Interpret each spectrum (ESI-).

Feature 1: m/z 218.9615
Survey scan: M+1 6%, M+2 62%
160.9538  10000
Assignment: Tentative composition C8H5Cl2O3-. Much of the strong signal is not assigned to this ion. Retention 2734 s. CE 35.

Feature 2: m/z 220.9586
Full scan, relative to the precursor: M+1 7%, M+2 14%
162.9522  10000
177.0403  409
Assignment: Composition C8H5Cl2O3-; not identified further. The selected precursor is its M+2 isotope peak. Retention 2735 s. CE 35.

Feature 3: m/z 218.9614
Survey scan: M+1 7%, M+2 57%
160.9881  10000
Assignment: Tentative composition C8H5Cl2O3-. Much of the strong signal is not assigned to this ion. Retention 2736 s. CE 35.

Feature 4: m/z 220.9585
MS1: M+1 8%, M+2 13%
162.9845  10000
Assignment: Tentative composition C8H5Cl2O3-. The selected precursor is its M+2 isotope peak. Retention 2737 s. CE 35.

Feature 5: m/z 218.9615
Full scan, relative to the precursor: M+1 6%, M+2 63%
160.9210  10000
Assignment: Composition C8H5Cl2O3-; not identified further. This scan alone may not settle the call. Much of the strong signal is not assigned to this ion. Retention 2737 s. CE 35.

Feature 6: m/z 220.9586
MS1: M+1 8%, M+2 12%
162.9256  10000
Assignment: Composition C8H5Cl2O3-; not identified further. The selected precursor is its M+2 isotope peak. Retention 2738 s. CE 35.

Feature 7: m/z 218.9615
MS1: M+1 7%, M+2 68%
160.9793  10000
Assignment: Tentative composition C8H5Cl2O3-. Much of the strong signal is not assigned to this ion. Retention 2739 s. CE 35.

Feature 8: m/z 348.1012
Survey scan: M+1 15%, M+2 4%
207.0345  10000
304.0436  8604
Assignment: [M-H]- of C16H19N3O4S; a weak lead is Ampicillin, CC1(C)SC2C(NC(=O)C(N)c3ccccc3)C(=O)N2C1C(=O)O or something close to it. This scan alone may not settle the call. Retention 2740 s. CE 35.
Structure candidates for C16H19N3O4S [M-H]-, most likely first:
Ampicillin, CC1(C)SC2C(NC(=O)C(N)c3ccccc3)C(=O)N2C1C(=O)O: 0.68
Penicillin T, CC1(C)SC2C(NC(=O)Cc3ccc(N)cc3)C(=O)N2C1C(=O)O: 0.03
none of these: 0.29

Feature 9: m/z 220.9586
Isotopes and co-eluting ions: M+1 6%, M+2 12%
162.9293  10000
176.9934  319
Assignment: Composition C8H5Cl2O3-; not identified further. The selected precursor is its M+2 isotope peak. Retention 2740 s. CE 35.

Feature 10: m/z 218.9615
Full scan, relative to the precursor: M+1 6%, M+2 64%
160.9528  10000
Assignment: Composition C8H5Cl2O3-; not identified further. This scan alone may not settle the call. Much of the strong signal is not assigned to this ion. Retention 2741 s. CE 35.

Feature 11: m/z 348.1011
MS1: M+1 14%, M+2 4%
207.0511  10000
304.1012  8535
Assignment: Tentative composition C16H18N3O4S-. This scan alone may not settle the call. Much of the strong signal is not assigned to this ion. Retention 2741 s. CE 35.

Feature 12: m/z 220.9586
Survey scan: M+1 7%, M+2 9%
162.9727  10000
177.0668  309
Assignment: [M-H]- of C8H6Cl2O3; a weak lead is 2,4-Dichlorophenoxyacetic acid, O=C(O)COc1ccc(Cl)cc1Cl or something close to it. The selected precursor is its M+2 isotope peak. Retention 2742 s. CE 35.

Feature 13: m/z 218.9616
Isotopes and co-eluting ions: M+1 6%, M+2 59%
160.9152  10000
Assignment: Tentative composition C8H5Cl2O3-. This scan alone may not settle the call. Much of the strong signal is not assigned to this ion. Retention 2743 s. CE 35.

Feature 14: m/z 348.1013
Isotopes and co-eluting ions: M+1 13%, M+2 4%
207.0234  10000 = C9H7N2O2S-
304.0551  8525
Assignment: [M-H]- of C16H19N3O4S; a weak lead is Ampicillin, CC1(C)SC2C(NC(=O)C(N)c3ccccc3)C(=O)N2C1C(=O)O or something close to it. This scan alone may not settle the call. Retention 2743 s. CE 35.
Structure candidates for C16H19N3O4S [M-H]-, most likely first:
Ampicillin, CC1(C)SC2C(NC(=O)C(N)c3ccccc3)C(=O)N2C1C(=O)O: 0.68
Penicillin T, CC1(C)SC2C(NC(=O)Cc3ccc(N)cc3)C(=O)N2C1C(=O)O: 0.03
none of these: 0.29

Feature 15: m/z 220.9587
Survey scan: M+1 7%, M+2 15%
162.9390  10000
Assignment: Composition C8H5Cl2O3-; not identified further. The selected precursor is its M+2 isotope peak. Retention 2744 s. CE 35.

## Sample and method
Listed for the study as a whole: Jatropha curcas, blank sample
MS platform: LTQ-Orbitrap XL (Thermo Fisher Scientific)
Sample: dev stage: stage 3; isolate: KDRI2022_SE15_JC0003; tissue: fruit; organism: Jatropha curcas
Title: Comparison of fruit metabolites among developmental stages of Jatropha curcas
